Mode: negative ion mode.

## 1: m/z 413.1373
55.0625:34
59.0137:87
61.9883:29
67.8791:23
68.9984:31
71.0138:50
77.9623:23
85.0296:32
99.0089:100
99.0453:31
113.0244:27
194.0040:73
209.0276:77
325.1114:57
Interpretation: Best ion formula, uncertain: C20H26ClO7-. Confidence 0.79. CE 27.5.
Fragment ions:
  113.0244 = C5H5O3-
  99.0453 = C5H7O2-
  99.0089 = C4H3O3-
  85.0296 = C4H5O2-
  71.0138 = C3H3O2-
  68.9984 = C3HO2-
  59.0137 = C2H3O2-

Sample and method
Source given for the study: Helianthus annuus
Acquired on: Q Exactive
Dataset: Reference metabolome of Helianthus annuus, several tissues, redundant spectra removed
